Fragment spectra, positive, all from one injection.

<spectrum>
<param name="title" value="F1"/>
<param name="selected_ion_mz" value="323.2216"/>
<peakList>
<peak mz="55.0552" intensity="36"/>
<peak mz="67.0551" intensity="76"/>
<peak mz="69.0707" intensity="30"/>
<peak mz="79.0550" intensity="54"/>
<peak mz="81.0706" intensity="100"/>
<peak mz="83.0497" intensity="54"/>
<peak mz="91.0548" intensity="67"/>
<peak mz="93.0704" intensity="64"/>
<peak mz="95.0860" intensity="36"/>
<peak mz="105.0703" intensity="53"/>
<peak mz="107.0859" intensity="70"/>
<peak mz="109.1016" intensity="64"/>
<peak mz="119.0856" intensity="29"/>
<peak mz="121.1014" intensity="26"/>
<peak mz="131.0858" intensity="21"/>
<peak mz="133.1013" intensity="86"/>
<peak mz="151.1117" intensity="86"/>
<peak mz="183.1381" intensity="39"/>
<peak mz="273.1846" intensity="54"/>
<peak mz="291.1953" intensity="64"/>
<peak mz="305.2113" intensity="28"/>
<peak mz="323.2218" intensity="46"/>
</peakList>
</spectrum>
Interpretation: A weak lead: FA 18:4;O2 methyl ester, C19H30O4, [M+H]+. Collision energy 27.5.
Peak formulas, by exact mass: m/z 55.0552 C4H7+; m/z 67.0551 C5H7+; m/z 69.0707 C5H9+; m/z 79.0550 C6H7+; m/z 81.0706 C6H9+; m/z 83.0497 C5H7O+; m/z 91.0548 C7H7+; m/z 93.0704 C7H9+; m/z 95.0860 C7H11+; m/z 105.0703 C8H9+; m/z 107.0859 C8H11+; m/z 109.1016 C8H13+; m/z 119.0856 C9H11+; m/z 121.1014 C9H13+; m/z 131.0858 C10H11+ loss of C9H20O4; m/z 133.1013 C10H13+ loss of C9H18O4; m/z 151.1117 C10H15O+ loss of C9H16O3; m/z 183.1381 C11H19O2+ loss of C8H12O2; m/z 273.1846 C18H25O2+ loss of CH6O2; m/z 291.1953 C18H27O3+ loss of CH4O; m/z 305.2113 C19H29O3+ loss of H2O; m/z 323.2218 precursor

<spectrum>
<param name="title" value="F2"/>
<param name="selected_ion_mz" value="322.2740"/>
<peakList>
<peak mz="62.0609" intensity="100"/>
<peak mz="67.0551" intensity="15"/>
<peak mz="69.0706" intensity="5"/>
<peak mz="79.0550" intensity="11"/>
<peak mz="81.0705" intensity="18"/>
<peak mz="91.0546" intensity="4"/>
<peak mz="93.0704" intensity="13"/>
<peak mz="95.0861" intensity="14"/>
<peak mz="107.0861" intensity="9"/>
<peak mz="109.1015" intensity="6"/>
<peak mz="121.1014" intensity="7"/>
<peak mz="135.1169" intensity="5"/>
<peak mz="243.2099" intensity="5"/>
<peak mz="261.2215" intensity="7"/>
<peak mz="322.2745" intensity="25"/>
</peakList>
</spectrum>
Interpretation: A weak lead: NAE 18:3, C20H35NO2, [M+H]+. Collision energy 27.5.
Peak formulas, by exact mass: m/z 62.0609 C2H8NO+; m/z 67.0551 C5H7+; m/z 69.0706 C5H9+; m/z 79.0550 C6H7+; m/z 81.0705 C6H9+; m/z 91.0546 C7H7+; m/z 93.0704 C7H9+; m/z 95.0861 C7H11+; m/z 107.0861 C8H11+; m/z 109.1015 C8H13+; m/z 121.1014 C9H13+; m/z 135.1169 C10H15+ loss of C10H21NO2; m/z 261.2215 C18H29O+ loss of C2H7NO; m/z 322.2745 precursor

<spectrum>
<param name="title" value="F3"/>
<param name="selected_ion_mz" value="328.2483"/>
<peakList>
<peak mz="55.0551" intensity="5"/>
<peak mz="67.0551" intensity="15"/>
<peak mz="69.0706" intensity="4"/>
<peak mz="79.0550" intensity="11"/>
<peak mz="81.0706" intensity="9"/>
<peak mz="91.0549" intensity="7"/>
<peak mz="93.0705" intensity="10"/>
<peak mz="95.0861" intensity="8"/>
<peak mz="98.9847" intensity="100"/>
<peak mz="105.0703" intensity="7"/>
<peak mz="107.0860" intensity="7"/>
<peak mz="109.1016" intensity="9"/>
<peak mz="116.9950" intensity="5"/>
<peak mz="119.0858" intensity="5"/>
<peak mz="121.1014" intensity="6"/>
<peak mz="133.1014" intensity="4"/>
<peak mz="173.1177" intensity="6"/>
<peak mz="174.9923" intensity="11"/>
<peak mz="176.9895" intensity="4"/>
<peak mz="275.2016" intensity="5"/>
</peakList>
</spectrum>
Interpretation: C18H34NO4+; most likely C18H30O4 as [M+NH4]+. No structure assigned. Much of the strong signal is not assigned to this ion. Collision energy 27.5.

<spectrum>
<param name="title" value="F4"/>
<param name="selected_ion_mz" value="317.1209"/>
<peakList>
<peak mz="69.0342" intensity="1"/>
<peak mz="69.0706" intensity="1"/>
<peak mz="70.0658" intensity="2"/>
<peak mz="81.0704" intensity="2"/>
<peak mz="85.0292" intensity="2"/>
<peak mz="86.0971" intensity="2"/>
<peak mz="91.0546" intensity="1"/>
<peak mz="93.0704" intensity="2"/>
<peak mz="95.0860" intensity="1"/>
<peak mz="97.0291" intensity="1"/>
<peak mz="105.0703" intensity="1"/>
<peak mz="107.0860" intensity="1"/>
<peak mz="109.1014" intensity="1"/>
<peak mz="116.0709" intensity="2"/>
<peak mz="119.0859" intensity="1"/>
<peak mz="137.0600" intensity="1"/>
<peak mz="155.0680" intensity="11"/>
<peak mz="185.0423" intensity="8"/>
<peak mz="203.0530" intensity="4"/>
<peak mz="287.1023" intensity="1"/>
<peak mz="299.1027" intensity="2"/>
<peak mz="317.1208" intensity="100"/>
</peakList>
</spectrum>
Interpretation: Losses from the precursor: C6H10O5 to 155.0680. Small ions: 119.0859 C9H11+, 116.0709 C5H10NO2+, 109.1014 C8H13+, 107.0860 C8H11+, 105.0703 C8H9+, 97.0291 C5H5O2+, 95.0860 C7H11+, 93.0704 C7H9+, 91.0546 C7H7+, 86.0971 C5H12N+, 85.0292 C4H5O2+, 81.0704 C6H9+, 70.0658 C4H8N+, 69.0706 C5H9+, 69.0342 C4H5O+. Often a marker: 86.0971 (leucine or isoleucine immonium), 70.0658 (proline immonium); isomers are possible. Collision energy 27.5.

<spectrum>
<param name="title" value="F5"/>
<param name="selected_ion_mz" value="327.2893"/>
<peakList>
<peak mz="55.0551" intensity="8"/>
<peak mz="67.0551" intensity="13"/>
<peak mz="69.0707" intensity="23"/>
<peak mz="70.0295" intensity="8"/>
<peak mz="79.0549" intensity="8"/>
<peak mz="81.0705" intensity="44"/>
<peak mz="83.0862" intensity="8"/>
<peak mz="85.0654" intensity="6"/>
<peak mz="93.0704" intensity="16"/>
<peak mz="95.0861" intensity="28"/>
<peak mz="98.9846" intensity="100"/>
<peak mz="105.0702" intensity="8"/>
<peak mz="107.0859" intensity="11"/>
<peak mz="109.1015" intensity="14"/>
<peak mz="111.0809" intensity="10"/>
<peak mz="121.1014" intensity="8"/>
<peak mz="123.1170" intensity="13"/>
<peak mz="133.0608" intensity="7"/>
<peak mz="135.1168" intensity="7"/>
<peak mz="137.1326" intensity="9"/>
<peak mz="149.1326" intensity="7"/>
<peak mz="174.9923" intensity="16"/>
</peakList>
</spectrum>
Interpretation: C20H39O3+; most likely C20H38O3 as [M+H]+. No structure assigned. Collision energy 27.5.
Peak formulas, by exact mass: m/z 55.0551 C4H7+; m/z 67.0551 C5H7+; m/z 69.0707 C5H9+; m/z 79.0549 C6H7+; m/z 81.0705 C6H9+; m/z 83.0862 C6H11+; m/z 85.0654 C5H9O+; m/z 93.0704 C7H9+; m/z 95.0861 C7H11+; m/z 105.0702 C8H9+; m/z 107.0859 C8H11+; m/z 109.1015 C8H13+; m/z 111.0809 C7H11O+; m/z 121.1014 C9H13+; m/z 123.1170 C9H15+; m/z 135.1168 C10H15+ loss of C10H24O3; m/z 137.1326 C10H17+ loss of C10H22O3; m/z 149.1326 C11H17+ loss of C9H22O3

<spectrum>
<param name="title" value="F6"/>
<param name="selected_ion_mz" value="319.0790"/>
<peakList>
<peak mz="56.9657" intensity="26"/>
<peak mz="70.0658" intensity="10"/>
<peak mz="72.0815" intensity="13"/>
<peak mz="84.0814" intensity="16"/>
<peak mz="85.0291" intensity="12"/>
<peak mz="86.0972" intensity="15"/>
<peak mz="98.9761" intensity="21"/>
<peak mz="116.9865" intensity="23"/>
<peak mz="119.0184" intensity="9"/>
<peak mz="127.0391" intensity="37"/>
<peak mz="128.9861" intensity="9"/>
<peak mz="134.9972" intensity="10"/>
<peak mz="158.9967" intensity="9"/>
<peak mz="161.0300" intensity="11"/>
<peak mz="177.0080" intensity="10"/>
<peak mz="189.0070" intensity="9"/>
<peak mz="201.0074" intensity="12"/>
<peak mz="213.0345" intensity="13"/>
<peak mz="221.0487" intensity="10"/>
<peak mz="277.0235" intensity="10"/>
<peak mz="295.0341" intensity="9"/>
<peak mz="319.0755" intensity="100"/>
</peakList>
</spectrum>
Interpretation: Small ions: 127.0391 C6H7O3+, 86.0972 C5H12N+, 85.0291 C4H5O2+, 84.0814 C5H10N+, 72.0815 C4H10N+, 70.0658 C4H8N+. Often a marker: 86.0972 (leucine or isoleucine immonium), 84.0814 (lysine or pipecolate immonium), 70.0658 (proline immonium); isomers are possible. Collision energy 27.5.

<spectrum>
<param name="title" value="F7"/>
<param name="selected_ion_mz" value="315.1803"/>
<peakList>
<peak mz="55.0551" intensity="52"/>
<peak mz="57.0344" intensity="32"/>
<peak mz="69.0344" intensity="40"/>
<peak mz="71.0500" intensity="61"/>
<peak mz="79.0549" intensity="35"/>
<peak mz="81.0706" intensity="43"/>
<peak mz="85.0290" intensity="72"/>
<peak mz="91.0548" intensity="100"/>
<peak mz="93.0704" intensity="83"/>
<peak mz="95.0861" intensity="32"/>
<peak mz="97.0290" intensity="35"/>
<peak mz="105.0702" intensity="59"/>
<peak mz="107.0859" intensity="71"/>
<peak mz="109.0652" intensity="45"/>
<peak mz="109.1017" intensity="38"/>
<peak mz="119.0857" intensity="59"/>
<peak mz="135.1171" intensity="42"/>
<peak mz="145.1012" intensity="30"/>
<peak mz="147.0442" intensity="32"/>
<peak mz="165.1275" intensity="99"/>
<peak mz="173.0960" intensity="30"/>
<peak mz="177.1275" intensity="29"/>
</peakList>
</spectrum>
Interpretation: Losses from the precursor: C6H12O6 to 135.1171. Small ions: 165.1275 C11H17O+, 135.1171 C10H15+, 119.0857 C9H11+, 109.1017 C8H13+, 109.0652 C7H9O+, 107.0859 C8H11+, 105.0702 C8H9+, 97.0290 C5H5O2+, 95.0861 C7H11+, 93.0704 C7H9+, 91.0548 C7H7+, 85.0290 C4H5O2+, 81.0706 C6H9+, 79.0549 C6H7+. Often a marker: 91.0548 (benzyl or tropylium); isomers are possible. Collision energy 27.5.

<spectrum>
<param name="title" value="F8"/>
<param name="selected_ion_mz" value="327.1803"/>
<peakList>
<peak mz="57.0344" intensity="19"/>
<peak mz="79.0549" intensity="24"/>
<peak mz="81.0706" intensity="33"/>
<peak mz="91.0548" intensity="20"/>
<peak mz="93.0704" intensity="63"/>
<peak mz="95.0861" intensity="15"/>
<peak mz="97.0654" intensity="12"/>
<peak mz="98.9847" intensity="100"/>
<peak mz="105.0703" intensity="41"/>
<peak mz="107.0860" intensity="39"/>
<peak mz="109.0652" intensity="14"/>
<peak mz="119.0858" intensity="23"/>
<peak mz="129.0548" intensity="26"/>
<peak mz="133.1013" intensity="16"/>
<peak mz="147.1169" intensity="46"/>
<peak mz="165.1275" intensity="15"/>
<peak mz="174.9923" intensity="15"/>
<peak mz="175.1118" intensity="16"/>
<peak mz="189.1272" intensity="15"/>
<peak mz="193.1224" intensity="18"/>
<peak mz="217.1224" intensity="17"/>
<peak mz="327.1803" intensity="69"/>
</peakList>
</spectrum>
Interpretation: Best ion formula, uncertain: C17H27O6+. Collision energy 27.5.
Peak formulas, by exact mass: m/z 57.0344 C3H5O+; m/z 79.0549 C6H7+; m/z 81.0706 C6H9+; m/z 91.0548 C7H7+; m/z 93.0704 C7H9+; m/z 95.0861 C7H11+; m/z 97.0654 C6H9O+; m/z 105.0703 C8H9+; m/z 107.0860 C8H11+; m/z 109.0652 C7H9O+; m/z 119.0858 C9H11+; m/z 129.0548 C6H9O3+ loss of C11H18O3; m/z 133.1013 C10H13+ loss of C7H14O6; m/z 147.1169 C11H15+ loss of C6H12O6; m/z 165.1275 C11H17O+ loss of C6H10O5; m/z 175.1118 C12H15O+ loss of C5H12O5; m/z 189.1272 C13H17O+ loss of C4H10O5; m/z 193.1224 C12H17O2+ loss of C5H10O4; m/z 217.1224 C14H17O2+ loss of C3H10O4; m/z 327.1803 precursor

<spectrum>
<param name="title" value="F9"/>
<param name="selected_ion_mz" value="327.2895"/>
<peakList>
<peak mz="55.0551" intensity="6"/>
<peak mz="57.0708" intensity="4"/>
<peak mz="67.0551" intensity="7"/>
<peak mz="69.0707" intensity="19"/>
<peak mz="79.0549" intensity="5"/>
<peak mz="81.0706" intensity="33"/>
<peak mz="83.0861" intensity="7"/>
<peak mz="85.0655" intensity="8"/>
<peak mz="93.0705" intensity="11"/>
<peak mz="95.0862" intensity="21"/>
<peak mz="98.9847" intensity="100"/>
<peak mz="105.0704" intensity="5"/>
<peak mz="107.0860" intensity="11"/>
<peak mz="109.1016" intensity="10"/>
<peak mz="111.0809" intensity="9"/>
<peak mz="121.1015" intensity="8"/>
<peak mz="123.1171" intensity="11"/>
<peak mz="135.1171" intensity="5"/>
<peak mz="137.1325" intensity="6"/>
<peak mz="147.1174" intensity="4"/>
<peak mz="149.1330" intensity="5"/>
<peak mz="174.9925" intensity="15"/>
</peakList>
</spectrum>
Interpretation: C20H39O3+; most likely C20H38O3 as [M+H]+. No structure assigned. Much of the strong signal is not assigned to this ion. Collision energy 27.5.

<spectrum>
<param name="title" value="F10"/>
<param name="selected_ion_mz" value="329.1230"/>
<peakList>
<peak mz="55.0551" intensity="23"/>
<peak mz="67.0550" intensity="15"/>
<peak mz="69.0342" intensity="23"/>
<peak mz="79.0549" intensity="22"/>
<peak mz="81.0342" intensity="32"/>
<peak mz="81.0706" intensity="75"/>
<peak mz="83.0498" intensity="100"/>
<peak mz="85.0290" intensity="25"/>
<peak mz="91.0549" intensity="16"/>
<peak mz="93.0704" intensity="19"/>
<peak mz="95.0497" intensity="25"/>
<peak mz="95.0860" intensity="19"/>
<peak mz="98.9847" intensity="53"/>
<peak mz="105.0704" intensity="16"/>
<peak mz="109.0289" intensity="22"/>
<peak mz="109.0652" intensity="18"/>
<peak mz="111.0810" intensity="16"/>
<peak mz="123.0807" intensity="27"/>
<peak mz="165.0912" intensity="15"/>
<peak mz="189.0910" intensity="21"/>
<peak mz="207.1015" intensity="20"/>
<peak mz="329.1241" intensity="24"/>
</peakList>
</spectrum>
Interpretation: Best ion formula, uncertain: C15H21O8+. Collision energy 27.5.
Peak formulas, by exact mass: m/z 55.0551 C4H7+; m/z 67.0550 C5H7+; m/z 69.0342 C4H5O+; m/z 79.0549 C6H7+; m/z 81.0342 C5H5O+; m/z 81.0706 C6H9+; m/z 83.0498 C5H7O+; m/z 85.0290 C4H5O2+; m/z 91.0549 C7H7+; m/z 93.0704 C7H9+; m/z 95.0497 C6H7O+; m/z 95.0860 C7H11+; m/z 105.0704 C8H9+; m/z 109.0289 C6H5O2+; m/z 109.0652 C7H9O+; m/z 111.0810 C7H11O+; m/z 123.0807 C8H11O+; m/z 165.0912 C10H13O2+ loss of C5H8O6; m/z 189.0910 C12H13O2+ loss of C3H8O6; m/z 207.1015 C12H15O3+ loss of C3H6O5; m/z 329.1241 precursor

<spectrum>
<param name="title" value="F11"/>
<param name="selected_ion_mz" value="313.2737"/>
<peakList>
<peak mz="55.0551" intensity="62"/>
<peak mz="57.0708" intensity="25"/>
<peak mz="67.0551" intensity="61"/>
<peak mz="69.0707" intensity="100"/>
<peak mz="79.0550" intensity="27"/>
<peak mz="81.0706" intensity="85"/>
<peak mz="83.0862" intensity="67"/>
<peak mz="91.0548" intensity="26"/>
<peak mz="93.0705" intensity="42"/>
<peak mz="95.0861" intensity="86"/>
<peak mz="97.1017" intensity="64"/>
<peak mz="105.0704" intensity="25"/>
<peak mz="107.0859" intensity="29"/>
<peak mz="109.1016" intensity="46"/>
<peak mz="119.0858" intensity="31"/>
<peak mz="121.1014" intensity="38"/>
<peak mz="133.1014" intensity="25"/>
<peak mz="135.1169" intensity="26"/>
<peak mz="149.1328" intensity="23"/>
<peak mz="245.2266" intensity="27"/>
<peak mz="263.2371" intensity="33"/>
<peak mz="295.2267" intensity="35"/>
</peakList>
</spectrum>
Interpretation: A weak lead: FA 18:1;O methyl ester, C19H36O3, [M+H]+. Collision energy 27.5.
Peak formulas, by exact mass: m/z 55.0551 C4H7+; m/z 57.0708 C4H9+; m/z 67.0551 C5H7+; m/z 69.0707 C5H9+; m/z 79.0550 C6H7+; m/z 81.0706 C6H9+; m/z 83.0862 C6H11+; m/z 91.0548 C7H7+; m/z 93.0705 C7H9+; m/z 95.0861 C7H11+; m/z 97.1017 C7H13+; m/z 105.0704 C8H9+; m/z 107.0859 C8H11+; m/z 109.1016 C8H13+; m/z 119.0858 C9H11+ loss of C10H26O3; m/z 121.1014 C9H13+ loss of C10H24O3; m/z 133.1014 C10H13+ loss of C9H24O3; m/z 135.1169 C10H15+ loss of C9H22O3; m/z 149.1328 C11H17+ loss of C8H20O3; m/z 245.2266 C18H29+ loss of CH8O3; m/z 263.2371 C18H31O+ loss of CH6O2

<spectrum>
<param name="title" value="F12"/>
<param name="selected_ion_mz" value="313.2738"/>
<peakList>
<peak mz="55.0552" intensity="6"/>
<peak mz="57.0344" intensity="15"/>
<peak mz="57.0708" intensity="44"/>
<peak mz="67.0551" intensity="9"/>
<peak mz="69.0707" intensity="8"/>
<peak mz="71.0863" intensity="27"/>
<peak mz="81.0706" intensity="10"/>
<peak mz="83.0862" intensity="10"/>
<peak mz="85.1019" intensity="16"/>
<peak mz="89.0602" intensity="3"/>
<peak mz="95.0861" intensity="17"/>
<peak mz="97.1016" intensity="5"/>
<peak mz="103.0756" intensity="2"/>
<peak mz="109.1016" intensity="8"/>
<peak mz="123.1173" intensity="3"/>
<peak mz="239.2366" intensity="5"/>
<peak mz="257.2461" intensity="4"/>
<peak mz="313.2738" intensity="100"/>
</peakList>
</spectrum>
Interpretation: Likely the lipid MG 16:0 (C19H38O4, [M+H-H2O]+). Collision energy 27.5.
Peak formulas, by exact mass: m/z 55.0552 C4H7+; m/z 57.0344 C3H5O+; m/z 57.0708 C4H9+; m/z 67.0551 C5H7+; m/z 69.0707 C5H9+; m/z 71.0863 C5H11+; m/z 81.0706 C6H9+; m/z 83.0862 C6H11+; m/z 85.1019 C6H13+; m/z 95.0861 C7H11+; m/z 97.1016 C7H13+; m/z 103.0756 C5H11O2+; m/z 109.1016 C8H13+; m/z 123.1173 C9H15+ loss of C10H22O3; m/z 239.2366 C16H31O+ loss of C3H6O2; m/z 313.2738 precursor

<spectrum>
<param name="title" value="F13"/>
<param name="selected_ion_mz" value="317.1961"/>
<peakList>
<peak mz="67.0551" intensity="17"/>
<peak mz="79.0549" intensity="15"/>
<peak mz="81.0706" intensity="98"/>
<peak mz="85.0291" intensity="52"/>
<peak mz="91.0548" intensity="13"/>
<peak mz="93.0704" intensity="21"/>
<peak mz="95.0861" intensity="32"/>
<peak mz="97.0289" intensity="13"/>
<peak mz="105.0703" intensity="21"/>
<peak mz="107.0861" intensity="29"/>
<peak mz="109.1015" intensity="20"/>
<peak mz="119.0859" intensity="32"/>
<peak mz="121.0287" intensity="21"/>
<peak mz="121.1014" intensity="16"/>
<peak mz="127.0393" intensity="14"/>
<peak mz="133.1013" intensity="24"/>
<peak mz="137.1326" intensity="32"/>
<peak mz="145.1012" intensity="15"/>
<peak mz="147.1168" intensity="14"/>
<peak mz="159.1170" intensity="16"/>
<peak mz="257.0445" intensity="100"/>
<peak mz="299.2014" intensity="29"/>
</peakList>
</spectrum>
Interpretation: C16H29O6+; most likely C16H28O6 as [M+H]+. No structure assigned. Collision energy 27.5.
Peak formulas, by exact mass: m/z 67.0551 C5H7+; m/z 79.0549 C6H7+; m/z 81.0706 C6H9+; m/z 85.0291 C4H5O2+; m/z 91.0548 C7H7+; m/z 93.0704 C7H9+; m/z 95.0861 C7H11+; m/z 97.0289 C5H5O2+; m/z 105.0703 C8H9+; m/z 107.0861 C8H11+; m/z 109.1015 C8H13+; m/z 119.0859 C9H11+ loss of C7H18O6; m/z 121.0287 C7H5O2+ loss of C9H24O4; m/z 121.1014 C9H13+ loss of C7H16O6; m/z 127.0393 C6H7O3+ loss of C10H22O3; m/z 133.1013 C10H13+ loss of C6H16O6; m/z 137.1326 C10H17+ loss of C6H12O6; m/z 145.1012 C11H13+ loss of C5H16O6; m/z 147.1168 C11H15+ loss of C5H14O6; m/z 159.1170 C12H15+ loss of C4H14O6

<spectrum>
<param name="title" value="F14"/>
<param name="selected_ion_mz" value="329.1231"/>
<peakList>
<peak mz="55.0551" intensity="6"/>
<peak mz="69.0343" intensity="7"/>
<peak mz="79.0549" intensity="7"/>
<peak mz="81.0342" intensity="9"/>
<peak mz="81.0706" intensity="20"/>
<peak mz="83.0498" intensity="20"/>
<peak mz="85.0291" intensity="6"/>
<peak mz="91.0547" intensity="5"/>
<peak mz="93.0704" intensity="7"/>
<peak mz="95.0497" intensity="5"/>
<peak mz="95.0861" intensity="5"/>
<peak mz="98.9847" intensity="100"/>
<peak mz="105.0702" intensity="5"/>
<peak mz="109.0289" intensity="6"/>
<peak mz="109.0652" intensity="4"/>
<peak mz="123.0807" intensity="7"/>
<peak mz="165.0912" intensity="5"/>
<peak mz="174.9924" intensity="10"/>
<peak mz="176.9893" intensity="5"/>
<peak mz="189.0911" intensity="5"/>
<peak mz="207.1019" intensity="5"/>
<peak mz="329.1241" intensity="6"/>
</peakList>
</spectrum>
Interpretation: Best ion formula, uncertain: C15H21O8+. Much of the strong signal is not assigned to this ion. Collision energy 27.5.

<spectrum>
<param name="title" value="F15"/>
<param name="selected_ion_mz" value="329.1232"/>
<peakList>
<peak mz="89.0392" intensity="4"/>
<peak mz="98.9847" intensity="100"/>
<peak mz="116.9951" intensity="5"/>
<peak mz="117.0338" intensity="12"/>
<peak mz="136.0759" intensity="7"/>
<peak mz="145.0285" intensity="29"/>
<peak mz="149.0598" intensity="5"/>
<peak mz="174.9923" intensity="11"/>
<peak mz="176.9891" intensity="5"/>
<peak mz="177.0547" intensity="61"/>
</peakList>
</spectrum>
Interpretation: C15H21O8+; most likely C15H20O8 as [M+H]+. No structure assigned. Much of the strong signal is not assigned to this ion. Collision energy 27.5.

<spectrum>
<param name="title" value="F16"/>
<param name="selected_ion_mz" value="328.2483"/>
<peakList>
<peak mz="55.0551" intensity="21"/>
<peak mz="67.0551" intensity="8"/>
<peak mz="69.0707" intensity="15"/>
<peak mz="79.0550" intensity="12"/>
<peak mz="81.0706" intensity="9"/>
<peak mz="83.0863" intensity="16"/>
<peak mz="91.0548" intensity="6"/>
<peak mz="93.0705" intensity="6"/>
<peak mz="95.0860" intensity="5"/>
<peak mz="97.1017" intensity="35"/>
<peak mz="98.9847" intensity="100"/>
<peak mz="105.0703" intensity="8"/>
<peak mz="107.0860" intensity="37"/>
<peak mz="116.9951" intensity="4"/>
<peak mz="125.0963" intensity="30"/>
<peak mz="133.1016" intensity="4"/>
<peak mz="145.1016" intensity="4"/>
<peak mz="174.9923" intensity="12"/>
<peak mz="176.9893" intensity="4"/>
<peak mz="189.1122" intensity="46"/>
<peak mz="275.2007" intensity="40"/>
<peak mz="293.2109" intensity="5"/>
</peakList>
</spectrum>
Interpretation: Composition C18H34NO4+; not identified further. Collision energy 27.5.
Peak formulas, by exact mass: m/z 55.0551 C4H7+; m/z 67.0551 C5H7+; m/z 69.0707 C5H9+; m/z 79.0550 C6H7+; m/z 81.0706 C6H9+; m/z 83.0863 C6H11+; m/z 91.0548 C7H7+; m/z 93.0705 C7H9+; m/z 95.0860 C7H11+; m/z 97.1017 C7H13+; m/z 105.0703 C8H9+; m/z 107.0860 C8H11+; m/z 125.0963 C8H13O+; m/z 133.1016 C10H13+ loss of C8H21NO4; m/z 145.1016 C11H13+ loss of C7H21NO4; m/z 189.1122 C9H17O4+ loss of C9H17N; m/z 275.2007 C18H27O2+ loss of 2 H2O + NH3; m/z 293.2109 C18H29O3+ loss of H2O + NH3

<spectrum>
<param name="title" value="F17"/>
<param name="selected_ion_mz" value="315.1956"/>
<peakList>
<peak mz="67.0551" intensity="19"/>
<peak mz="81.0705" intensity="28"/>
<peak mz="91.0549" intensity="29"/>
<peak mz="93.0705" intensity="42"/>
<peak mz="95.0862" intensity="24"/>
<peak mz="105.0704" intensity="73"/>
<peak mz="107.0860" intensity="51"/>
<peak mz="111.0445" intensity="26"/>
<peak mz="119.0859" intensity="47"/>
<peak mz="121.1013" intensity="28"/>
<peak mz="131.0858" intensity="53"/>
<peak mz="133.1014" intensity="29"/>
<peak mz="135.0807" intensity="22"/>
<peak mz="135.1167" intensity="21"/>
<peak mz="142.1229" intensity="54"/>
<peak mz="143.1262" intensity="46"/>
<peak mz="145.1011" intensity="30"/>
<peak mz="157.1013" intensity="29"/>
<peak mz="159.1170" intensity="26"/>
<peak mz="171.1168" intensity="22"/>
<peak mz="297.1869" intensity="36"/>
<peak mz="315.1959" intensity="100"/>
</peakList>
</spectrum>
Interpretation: Small ions: 171.1168 C13H15+, 159.1170 C12H15+, 157.1013 C12H13+, 145.1011 C11H13+, 142.1229 C8H16NO+, 135.1167 C10H15+, 135.0807 C9H11O+, 133.1014 C10H13+, 131.0858 C10H11+, 121.1013 C9H13+, 119.0859 C9H11+, 111.0445 C6H7O2+, 107.0860 C8H11+, 105.0704 C8H9+, 95.0862 C7H11+, 93.0705 C7H9+, 91.0549 C7H7+, 81.0705 C6H9+. Often a marker: 91.0549 (benzyl or tropylium); isomers are possible. Collision energy 27.5.

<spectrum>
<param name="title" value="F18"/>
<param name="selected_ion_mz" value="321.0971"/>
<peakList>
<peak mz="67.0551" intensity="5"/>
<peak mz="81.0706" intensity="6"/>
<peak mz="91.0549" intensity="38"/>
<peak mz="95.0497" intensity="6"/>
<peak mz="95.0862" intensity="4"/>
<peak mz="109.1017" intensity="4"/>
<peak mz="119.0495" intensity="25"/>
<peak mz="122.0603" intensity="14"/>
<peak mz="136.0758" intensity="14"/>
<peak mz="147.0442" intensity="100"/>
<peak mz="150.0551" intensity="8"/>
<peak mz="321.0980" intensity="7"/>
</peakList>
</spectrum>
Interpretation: C16H17O7+; most likely C16H16O7 as [M+H]+. No structure assigned. Collision energy 27.5.
Ranked candidates: O=C(C=Cc1ccc(O)cc1)OC12CC(O)C(O)C(C1)OC2=O as [M+H]+: 10%; O=C(C=Cc1ccc(O)cc1)OC1CC(O)(C(=O)O)CC(O)C1O as [M+H-H2O]+: 7%; 4-p-Coumaroyl-1,5-quinolactone, O=C(C=Cc1ccc(O)cc1)OC1C(O)CC2(O)CC1OC2=O as [M+H]+: 6%; O=C(C=Cc1ccc(O)cc1)OC1CC(C(=O)O)=CC(O)C1O as [M+H]+: 5%; 3-p-Coumaroyl-1,5-quinolactone, O=C(C=Cc1ccc(O)cc1)OC1CC2(O)CC(OC2=O)C1O as [M+H]+: 5%; not listed: 67%
Peak formulas, by exact mass: m/z 67.0551 C5H7+; m/z 81.0706 C6H9+; m/z 91.0549 C7H7+; m/z 95.0497 C6H7O+; m/z 95.0862 C7H11+; m/z 109.1017 C8H13+; m/z 119.0495 C8H7O+; m/z 147.0442 C9H7O2+ loss of C7H10O5; m/z 321.0980 precursor

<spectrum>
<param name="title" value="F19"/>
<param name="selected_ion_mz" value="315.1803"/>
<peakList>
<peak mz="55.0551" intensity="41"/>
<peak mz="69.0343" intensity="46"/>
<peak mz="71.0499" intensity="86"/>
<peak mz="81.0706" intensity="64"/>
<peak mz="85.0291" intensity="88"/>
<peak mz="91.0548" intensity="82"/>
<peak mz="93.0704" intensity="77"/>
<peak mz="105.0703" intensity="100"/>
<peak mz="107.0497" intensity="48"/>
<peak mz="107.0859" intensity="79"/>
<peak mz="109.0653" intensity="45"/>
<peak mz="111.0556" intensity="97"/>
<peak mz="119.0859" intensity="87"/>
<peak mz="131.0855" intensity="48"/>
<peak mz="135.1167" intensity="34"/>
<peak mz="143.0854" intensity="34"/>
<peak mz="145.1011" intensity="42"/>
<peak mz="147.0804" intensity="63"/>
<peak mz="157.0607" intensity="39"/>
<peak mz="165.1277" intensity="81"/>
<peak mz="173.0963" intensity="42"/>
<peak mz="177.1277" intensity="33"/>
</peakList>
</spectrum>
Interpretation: Losses from the precursor: C6H12O6 to 135.1167. Small ions: 165.1277 C11H17O+, 135.1167 C10H15+, 119.0859 C9H11+, 111.0556 C5H7N2O+, 109.0653 C7H9O+, 107.0859 C8H11+, 107.0497 C7H7O+, 105.0703 C8H9+, 93.0704 C7H9+, 91.0548 C7H7+, 85.0291 C4H5O2+, 81.0706 C6H9+, 71.0499 C4H7O+, 69.0343 C4H5O+. Often a marker: 91.0548 (benzyl or tropylium); isomers are possible. Collision energy 27.5.

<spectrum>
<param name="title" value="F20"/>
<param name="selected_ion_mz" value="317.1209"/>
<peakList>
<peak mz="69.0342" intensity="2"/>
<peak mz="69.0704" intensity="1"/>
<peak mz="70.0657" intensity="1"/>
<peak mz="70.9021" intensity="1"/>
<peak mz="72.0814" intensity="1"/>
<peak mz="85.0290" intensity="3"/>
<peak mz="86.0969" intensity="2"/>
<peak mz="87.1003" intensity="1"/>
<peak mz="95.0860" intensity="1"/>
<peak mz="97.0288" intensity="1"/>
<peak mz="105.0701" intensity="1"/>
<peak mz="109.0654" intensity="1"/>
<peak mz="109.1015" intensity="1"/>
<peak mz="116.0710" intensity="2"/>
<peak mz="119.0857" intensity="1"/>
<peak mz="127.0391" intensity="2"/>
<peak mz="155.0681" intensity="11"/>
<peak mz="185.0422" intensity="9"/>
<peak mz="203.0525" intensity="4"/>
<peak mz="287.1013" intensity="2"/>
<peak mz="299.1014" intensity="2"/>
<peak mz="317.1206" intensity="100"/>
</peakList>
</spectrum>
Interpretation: Losses from the precursor: C6H10O5 to 155.0681. Small ions: 127.0391 C6H7O3+, 119.0857 C9H11+, 116.0710 C5H10NO2+, 109.1015 C8H13+, 109.0654 C7H9O+, 105.0701 C8H9+, 97.0288 C5H5O2+, 95.0860 C7H11+, 86.0969 C5H12N+, 85.0290 C4H5O2+, 72.0814 C4H10N+, 70.0657 C4H8N+, 69.0704 C5H9+, 69.0342 C4H5O+. Often a marker: 86.0969 (leucine or isoleucine immonium); isomers are possible. Collision energy 27.5.

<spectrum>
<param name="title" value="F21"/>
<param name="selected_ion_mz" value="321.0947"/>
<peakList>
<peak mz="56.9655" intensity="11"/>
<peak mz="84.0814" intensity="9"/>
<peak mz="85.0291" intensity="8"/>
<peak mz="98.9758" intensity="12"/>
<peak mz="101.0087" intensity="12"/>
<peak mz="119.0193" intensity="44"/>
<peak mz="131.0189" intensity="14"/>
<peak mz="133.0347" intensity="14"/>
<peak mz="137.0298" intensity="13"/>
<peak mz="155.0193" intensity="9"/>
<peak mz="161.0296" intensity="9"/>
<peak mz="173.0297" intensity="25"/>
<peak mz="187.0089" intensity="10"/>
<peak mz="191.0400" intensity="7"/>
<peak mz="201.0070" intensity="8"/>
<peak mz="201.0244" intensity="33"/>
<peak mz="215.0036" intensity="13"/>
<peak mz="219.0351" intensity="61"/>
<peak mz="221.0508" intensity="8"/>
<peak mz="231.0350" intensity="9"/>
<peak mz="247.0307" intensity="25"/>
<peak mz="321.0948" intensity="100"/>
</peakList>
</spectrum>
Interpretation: Small ions: 85.0291 C4H5O2+, 84.0814 C5H10N+. Collision energy 27.5.

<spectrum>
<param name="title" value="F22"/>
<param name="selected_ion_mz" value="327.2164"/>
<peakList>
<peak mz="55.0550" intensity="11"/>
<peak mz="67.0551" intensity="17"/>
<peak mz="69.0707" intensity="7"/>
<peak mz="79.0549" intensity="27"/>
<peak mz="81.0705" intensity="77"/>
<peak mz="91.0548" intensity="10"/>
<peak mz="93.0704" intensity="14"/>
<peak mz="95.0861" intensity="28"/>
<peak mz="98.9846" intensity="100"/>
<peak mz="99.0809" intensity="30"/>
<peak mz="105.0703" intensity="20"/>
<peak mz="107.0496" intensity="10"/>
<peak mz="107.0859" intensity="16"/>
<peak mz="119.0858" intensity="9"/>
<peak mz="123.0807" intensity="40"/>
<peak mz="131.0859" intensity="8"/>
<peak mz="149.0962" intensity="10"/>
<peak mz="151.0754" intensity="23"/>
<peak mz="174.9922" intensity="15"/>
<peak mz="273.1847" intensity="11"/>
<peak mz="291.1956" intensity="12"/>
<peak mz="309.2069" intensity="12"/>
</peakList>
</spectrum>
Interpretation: C18H31O5+; most likely C18H30O5 as [M+H]+. No structure assigned. Collision energy 27.5.
Peak formulas, by exact mass: m/z 55.0550 C4H7+; m/z 67.0551 C5H7+; m/z 69.0707 C5H9+; m/z 79.0549 C6H7+; m/z 81.0705 C6H9+; m/z 91.0548 C7H7+; m/z 93.0704 C7H9+; m/z 95.0861 C7H11+; m/z 99.0809 C6H11O+; m/z 105.0703 C8H9+; m/z 107.0496 C7H7O+; m/z 107.0859 C8H11+; m/z 119.0858 C9H11+; m/z 123.0807 C8H11O+; m/z 131.0859 C10H11+ loss of C8H20O5; m/z 149.0962 C10H13O+ loss of C8H18O4; m/z 151.0754 C9H11O2+ loss of C9H20O3; m/z 273.1847 C18H25O2+ loss of 3 H2O; m/z 291.1956 C18H27O3+ loss of 2 H2O; m/z 309.2069 C18H29O4+ loss of H2O

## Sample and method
Source given for the study: Solidago canadensis
Acquired on: Q Exactive
Project: Reference metabolome of Solidago canadensis, several tissues, redundant spectra removed
